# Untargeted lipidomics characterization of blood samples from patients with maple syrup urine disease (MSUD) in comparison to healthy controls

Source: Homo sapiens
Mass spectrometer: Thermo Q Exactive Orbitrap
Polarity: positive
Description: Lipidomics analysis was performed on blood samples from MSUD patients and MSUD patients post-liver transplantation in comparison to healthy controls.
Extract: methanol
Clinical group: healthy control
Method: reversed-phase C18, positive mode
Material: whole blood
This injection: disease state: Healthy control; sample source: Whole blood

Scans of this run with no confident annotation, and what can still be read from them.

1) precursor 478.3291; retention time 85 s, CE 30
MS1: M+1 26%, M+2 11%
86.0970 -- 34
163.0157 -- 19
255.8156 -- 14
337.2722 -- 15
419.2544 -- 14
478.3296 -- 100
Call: A weak lead: LPC 16:0, C24H50NO7P, [M+H-H2O]+. Estimated probability 0.70.
Peak assignments: m/z 478.3296 C24H49NO6P+ (precursor); m/z 163.0157 C5H8O4P+; m/z 86.0970 C5H12N+

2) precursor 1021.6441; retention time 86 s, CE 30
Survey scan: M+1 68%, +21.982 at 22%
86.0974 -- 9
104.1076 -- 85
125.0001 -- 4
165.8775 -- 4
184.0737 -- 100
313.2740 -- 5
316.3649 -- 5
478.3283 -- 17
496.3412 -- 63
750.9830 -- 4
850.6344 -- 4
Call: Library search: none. No confident formula. Fragments with one fitting formula: 104.1076 C5H14NO+, 86.0974 C5H12N+. Possible markers: 104.1076 (choline).

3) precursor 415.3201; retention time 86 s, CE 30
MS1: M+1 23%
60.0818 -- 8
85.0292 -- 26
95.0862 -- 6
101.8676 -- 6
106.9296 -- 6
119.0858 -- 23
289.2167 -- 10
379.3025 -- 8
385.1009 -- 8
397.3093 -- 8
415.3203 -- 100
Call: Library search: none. No confident formula. Fragments with one fitting formula: 119.0858 C9H11+, 95.0862 C7H11+, 85.0292 C4H5O2+, 60.0818 C3H10N+. Possible markers: 85.0292 (the acylcarnitine marker).

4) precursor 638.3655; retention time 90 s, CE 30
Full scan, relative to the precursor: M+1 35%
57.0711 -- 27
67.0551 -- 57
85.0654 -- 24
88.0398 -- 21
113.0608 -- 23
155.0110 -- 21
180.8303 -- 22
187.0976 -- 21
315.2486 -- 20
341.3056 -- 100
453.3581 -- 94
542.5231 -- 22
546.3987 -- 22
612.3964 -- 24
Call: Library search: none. No confident formula. Fragments with one fitting formula: 113.0608 C6H9O2+, 88.0398 C3H6NO2+, 85.0654 C5H9O+, 67.0551 C5H7+.

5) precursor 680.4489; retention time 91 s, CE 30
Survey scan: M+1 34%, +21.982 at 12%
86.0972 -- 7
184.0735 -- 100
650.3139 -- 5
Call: Likely the lipid PC 26:1;O2 (C34H67NO10P, [M]+). Estimated probability 0.80.
Peak assignments: m/z 184.0735 C5H15NO4P+; m/z 86.0972 C5H12N+

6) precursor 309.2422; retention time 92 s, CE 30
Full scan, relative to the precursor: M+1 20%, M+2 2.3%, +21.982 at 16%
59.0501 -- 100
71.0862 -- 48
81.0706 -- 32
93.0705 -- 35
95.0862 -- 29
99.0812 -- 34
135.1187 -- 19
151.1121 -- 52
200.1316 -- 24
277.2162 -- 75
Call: Best ion formula, uncertain: C19H33O3+. Estimated probability 0.80.
Peak assignments: m/z 151.1121 C10H15O+; m/z 99.0812 C6H11O+; m/z 95.0862 C7H11+; m/z 93.0705 C7H9+; m/z 81.0706 C6H9+; m/z 71.0862 C5H11+; m/z 59.0501 C3H7O+

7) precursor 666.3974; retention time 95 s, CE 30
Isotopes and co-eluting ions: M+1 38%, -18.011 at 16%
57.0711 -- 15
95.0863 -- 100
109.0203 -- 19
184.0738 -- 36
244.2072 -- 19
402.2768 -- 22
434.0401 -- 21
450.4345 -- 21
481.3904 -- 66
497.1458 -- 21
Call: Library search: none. Formula candidates: C32H61NO11P+ (score 0.78, explains 68%). Top candidate: [M+H]+ of C32H60NO11P. Under C32H61NO11P+: main product ions: 481.3904 C29H53O5+, 450.4345 C29H56NO2+, 244.2072 C17H26N+, 184.0738 C5H15NO4P+, 95.0863 C7H11+, 57.0711 C4H9+.

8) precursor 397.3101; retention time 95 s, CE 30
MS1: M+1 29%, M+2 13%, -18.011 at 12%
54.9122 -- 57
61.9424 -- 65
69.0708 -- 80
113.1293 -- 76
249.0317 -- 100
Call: Best ion formula, uncertain: C27H41O2+. Another ion of the same compound would help confirm this. Much of the strong signal is not assigned to this ion.

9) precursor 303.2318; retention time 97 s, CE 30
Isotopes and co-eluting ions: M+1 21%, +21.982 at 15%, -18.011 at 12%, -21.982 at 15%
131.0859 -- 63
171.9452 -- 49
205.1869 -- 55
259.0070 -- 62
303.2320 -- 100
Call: The ion is C20H31O2+. Much of the strong signal is not assigned to this ion.

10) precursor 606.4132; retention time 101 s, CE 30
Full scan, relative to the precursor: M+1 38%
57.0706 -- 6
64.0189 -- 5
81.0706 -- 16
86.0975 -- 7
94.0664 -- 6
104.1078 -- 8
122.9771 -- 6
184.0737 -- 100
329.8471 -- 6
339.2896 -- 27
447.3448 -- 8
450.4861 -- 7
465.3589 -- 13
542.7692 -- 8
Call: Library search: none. No confident formula. Fragments with one fitting formula: 104.1078 C5H14NO+, 86.0975 C5H12N+, 81.0706 C6H9+, 57.0706 C4H9+.

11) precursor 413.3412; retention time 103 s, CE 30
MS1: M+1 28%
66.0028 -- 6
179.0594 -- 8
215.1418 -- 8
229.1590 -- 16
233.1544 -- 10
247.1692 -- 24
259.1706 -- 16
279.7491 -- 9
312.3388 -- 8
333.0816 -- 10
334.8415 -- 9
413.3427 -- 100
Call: Best ion formula, uncertain: C28H45O2+. The call may need more than this one scan.

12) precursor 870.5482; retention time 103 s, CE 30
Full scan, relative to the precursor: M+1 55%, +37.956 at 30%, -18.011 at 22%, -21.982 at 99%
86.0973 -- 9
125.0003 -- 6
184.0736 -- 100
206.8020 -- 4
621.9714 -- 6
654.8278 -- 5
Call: Best ion formula, uncertain: C46H81NO12P+. Estimated probability 0.76.
Structure candidates, most likely first: CCCCCC(O)C=CC1C(=O)CC(O)C1CCCCCCC(=O)OC(COC(=O)CCCCCCCCc1oc(CCC)c(C)c1C)COP(=O)(O)OCC[N+](C)(C)C as [M+H]+: 15%; CCCCCC(O)C=CC1C(=O)CC(O)C1CCCCCCC(=O)OCC(COP(=O)(O)OCC[N+](C)(C)C)OC(=O)CCCCCCCCc1oc(CCC)c(C)c1C as [M+H]+: 8%; CCC=CCC(C=CC1C2CC(OO2)C1CC=CCCCC(=O)OC(COC(=O)CCCCCCCC=CCCCCCCCC)COP(=O)([O-])OCC[N+](C)(C)C)OO as [M+H]+: 3%; not listed: 74%
Peak assignments: m/z 184.0736 C5H15NO4P+; m/z 125.0003 C2H6O4P+; m/z 86.0973 C5H12N+

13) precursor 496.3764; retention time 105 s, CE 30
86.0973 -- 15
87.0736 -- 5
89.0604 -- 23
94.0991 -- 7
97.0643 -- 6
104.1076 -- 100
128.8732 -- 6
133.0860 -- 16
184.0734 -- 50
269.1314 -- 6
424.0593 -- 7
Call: Likely the lipid LPC O-17:0 (C25H54NO6P, [M+H]+). Estimated probability 0.76. The spectrum may be mixed.
Peak assignments: m/z 269.1314 C14H22O3P+; m/z 184.0734 C5H15NO4P+; m/z 104.1076 C5H14NO+; m/z 86.0973 C5H12N+

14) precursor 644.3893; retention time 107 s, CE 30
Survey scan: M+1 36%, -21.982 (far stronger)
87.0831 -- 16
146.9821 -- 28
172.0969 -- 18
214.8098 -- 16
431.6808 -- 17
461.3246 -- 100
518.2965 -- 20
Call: The ion is C31H60NNaO9P+. This scan alone may not settle the call. Estimated probability 0.98.
Peak assignments: m/z 461.3246 C26H46NaO5+; m/z 172.0969 C8H14NO3+; m/z 146.9821 C2H5NaO4P+

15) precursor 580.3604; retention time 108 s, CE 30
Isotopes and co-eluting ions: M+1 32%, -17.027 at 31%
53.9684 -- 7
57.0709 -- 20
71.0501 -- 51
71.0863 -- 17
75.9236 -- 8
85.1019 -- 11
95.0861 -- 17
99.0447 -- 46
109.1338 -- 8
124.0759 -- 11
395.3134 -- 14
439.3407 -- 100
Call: The ion is C28H55NO9P+. Estimated probability 1.00.
Peak assignments: m/z 124.0759 C7H10NO+; m/z 99.0447 C5H7O2+; m/z 95.0861 C7H11+; m/z 85.1019 C6H13+; m/z 71.0863 C5H11+; m/z 71.0501 C4H7O+; m/z 57.0709 C4H9+
